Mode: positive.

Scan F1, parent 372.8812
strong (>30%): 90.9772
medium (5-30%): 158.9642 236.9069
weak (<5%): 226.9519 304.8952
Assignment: Likely inorganic or metal-containing ion. (p = 0.80). Eluted at 59 s.

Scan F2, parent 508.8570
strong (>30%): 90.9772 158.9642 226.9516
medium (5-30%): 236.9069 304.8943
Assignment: Likely inorganic or metal-containing ion. (p = 0.80). Eluted at 61 s.

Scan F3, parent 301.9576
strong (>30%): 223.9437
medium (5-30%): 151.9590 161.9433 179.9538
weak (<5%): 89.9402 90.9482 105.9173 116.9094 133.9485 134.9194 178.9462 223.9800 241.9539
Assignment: Likely inorganic or metal-containing ion. (p = 0.80). Eluted at 77 s.

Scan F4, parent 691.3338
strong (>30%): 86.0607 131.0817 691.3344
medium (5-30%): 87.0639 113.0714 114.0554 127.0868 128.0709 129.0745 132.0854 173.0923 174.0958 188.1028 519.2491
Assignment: Best ion formula, uncertain: C37H47N4O9+. (p = 0.55). Eluted at 239 s.
Fragment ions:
691.3344 C37H47N4O9+ (precursor)
519.2491 C30H35N2O6+
188.1028 C7H14N3O3+
173.0923 C7H13N2O3+
131.0817 C5H11N2O2+
128.0709 C6H10NO2+
127.0868 C6H11N2O+
114.0554 C5H8NO2+
113.0714 C5H9N2O+
86.0607 C4H8NO+

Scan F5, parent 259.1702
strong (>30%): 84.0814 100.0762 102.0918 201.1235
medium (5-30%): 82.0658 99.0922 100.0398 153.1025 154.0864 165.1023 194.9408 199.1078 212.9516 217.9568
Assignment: By mass alone: 99.0922 C5H11N2+. Eluted at 247 s.

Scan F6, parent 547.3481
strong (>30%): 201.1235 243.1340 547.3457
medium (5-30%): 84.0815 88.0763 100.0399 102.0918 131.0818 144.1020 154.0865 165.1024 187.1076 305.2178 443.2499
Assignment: By mass alone: 165.1024 C9H13N2O+, 154.0865 C8H12NO2+, 144.1020 C7H14NO2+, 131.0818 C5H11N2O2+, 102.0918 C5H12NO+. Eluted at 249 s.

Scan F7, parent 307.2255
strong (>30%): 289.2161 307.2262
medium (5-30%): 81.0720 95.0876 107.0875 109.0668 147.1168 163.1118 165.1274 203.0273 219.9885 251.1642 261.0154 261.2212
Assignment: Precursor loses H2O to 289.2161, CH2O2 to 261.2212. By mass alone: 165.1274 C11H17O+, 163.1118 C11H15O+, 147.1168 C11H15+. Eluted at 442 s.

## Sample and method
MS platform: Q Exactive
Run details: ph: 2; dose: 1 uM iron; run type: standard; material: siderophore standard mixture
Data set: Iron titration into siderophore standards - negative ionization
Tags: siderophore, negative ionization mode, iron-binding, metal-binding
